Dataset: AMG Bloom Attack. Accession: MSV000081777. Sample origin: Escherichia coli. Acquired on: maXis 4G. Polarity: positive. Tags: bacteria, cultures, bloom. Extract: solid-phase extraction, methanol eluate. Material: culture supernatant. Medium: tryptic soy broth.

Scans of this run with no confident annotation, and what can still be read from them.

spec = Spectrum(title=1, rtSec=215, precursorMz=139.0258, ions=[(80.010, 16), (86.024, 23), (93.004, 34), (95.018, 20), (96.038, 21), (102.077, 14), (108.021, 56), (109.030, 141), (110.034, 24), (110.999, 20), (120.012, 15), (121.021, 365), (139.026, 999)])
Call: Ion formula probably C4H3N4O2+. This scan alone may not settle the call.

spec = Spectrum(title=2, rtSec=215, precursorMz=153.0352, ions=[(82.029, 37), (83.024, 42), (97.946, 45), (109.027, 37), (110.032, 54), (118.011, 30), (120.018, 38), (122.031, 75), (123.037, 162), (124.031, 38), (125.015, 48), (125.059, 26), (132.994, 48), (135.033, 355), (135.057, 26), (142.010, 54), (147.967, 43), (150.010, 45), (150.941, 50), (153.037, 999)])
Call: Formula: undetermined. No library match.

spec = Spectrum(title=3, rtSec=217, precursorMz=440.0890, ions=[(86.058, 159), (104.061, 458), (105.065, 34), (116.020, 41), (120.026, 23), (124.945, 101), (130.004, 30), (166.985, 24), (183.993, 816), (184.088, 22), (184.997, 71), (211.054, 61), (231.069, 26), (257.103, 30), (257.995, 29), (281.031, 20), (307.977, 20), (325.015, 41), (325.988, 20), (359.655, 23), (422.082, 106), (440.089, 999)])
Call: By mass alone: 86.058 C4H8NO+. Ranked ion formulas (unconfirmed): C18H16F2N3O8+, score 0.21. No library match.

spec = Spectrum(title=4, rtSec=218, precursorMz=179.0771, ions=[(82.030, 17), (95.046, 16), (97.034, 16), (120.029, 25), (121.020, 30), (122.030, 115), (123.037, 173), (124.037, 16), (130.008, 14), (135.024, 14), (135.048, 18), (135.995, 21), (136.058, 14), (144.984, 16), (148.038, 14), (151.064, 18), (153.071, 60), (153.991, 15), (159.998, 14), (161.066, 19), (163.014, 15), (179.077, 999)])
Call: Mass differences fit H2O to 161.066. Formula: undetermined. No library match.

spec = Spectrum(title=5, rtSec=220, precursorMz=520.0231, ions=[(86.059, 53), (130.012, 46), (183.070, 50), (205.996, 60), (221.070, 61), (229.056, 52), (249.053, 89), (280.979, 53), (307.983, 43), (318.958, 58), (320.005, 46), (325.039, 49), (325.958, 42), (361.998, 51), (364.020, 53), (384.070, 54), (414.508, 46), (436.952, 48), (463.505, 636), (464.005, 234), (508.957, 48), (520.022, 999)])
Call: By mass alone: 86.059 C4H8NO+. Formula: undetermined. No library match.

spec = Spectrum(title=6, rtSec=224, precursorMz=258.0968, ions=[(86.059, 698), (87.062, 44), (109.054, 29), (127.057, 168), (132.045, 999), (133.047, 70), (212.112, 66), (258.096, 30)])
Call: By mass alone: 86.059 C4H8NO+. Ranked ion formulas (unconfirmed): C15H16NOS+, score 0.17. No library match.

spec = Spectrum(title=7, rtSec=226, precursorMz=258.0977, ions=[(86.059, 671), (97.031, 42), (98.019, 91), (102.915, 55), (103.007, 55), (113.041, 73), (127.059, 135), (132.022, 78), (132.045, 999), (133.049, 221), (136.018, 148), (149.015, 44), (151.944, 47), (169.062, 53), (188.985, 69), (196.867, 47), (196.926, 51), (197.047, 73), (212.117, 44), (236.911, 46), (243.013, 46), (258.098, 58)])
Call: By mass alone: 86.059 C4H8NO+. Formula: undetermined. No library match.

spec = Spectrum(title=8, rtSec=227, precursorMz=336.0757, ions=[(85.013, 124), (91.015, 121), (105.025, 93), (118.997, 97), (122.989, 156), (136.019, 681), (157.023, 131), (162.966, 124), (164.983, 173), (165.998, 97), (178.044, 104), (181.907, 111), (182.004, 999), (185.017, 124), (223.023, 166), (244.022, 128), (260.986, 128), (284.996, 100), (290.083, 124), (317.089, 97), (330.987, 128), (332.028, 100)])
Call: Formula: undetermined. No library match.

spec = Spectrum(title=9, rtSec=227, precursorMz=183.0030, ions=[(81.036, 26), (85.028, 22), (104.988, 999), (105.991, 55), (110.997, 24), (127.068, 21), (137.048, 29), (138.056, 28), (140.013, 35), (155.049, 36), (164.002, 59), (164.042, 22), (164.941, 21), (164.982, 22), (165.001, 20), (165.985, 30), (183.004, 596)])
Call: Likely inorganic or metal-containing ion. This scan alone may not settle the call. (p = 0.75)

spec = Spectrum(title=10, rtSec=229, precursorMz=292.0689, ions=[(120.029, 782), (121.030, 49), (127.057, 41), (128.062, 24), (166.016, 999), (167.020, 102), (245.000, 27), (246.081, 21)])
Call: Ranked ion formulas (unconfirmed): C9H15N3O6P+, score 0.11. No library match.

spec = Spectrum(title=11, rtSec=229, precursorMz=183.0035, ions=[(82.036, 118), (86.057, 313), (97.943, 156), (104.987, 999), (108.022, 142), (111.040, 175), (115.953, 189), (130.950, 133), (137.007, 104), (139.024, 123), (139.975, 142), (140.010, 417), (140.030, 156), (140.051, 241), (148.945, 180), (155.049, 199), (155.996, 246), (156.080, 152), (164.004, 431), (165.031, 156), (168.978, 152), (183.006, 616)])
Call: Likely inorganic or metal-containing ion. This scan alone may not settle the call. (p = 0.72)

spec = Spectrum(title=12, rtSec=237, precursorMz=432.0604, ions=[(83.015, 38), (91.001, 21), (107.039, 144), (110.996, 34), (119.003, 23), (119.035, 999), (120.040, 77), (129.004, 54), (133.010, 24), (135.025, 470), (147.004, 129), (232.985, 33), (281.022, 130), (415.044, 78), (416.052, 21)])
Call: Ranked ion formulas (unconfirmed): C20H13F3N3O3S+, score 0.47. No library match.

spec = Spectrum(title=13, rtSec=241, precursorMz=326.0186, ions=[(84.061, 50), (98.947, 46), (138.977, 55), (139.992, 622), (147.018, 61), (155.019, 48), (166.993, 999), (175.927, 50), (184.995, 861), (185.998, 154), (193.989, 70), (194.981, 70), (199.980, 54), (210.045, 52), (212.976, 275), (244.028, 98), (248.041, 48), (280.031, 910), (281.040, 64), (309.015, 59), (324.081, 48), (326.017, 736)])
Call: Likely calcium adduct ion: CaC11H12NO8+. (p = 0.54)

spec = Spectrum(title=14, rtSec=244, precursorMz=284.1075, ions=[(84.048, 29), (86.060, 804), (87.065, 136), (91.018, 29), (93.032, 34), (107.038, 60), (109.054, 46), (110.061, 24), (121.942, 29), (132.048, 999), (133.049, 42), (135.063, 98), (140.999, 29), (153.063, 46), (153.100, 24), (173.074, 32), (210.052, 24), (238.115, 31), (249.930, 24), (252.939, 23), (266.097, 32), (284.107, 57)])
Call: By mass alone: 86.060 C4H8NO+. Ranked ion formulas (unconfirmed): C12H18N3O3S+, score 0.11. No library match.

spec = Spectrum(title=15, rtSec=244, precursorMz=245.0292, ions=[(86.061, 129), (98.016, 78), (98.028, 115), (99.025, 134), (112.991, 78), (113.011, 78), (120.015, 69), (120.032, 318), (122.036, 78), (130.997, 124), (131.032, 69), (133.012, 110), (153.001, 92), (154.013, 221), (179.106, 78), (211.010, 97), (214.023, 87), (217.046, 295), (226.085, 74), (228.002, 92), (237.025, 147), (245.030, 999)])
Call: Mass differences fit NH3 to 228.002. Formula: undetermined. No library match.
